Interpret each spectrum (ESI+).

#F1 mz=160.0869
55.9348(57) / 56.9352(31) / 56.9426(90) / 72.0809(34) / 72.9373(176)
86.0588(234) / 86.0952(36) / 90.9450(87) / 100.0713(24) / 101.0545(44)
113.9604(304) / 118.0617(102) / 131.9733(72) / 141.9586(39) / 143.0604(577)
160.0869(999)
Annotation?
Likely formula C9H9N3 ([M+H]+, ion C9H10N3+). Elutes at 444 s.

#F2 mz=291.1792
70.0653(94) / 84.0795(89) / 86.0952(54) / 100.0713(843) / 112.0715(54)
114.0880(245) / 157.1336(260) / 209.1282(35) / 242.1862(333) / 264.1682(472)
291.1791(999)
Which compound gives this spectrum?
Mass differences fit HCN to 264.1682. By mass alone: 70.0653 C4H8N+. Elutes at 444 s.

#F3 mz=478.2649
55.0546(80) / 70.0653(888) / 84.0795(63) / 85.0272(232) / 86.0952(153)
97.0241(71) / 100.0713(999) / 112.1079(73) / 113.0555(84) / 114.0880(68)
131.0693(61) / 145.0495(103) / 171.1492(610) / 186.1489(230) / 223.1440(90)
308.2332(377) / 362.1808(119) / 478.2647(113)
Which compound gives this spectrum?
By mass alone: 70.0653 C4H8N+. Possible markers: 70.0653 (proline immonium). Elutes at 443 s.

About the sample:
Organism or sample type: Caenorhabditis elegans
MS platform: Q Exactive HF
Study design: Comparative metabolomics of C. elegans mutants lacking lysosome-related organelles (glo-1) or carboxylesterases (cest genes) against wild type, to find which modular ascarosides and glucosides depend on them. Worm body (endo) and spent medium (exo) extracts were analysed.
Material: spent medium (exo-metabolome)
Method: positive ion mode
Genotype: cest-33 mutant
Title: Modular metabolite assembly in C. elegans depends on carboxylesterases and formation of lysosome-related organelles
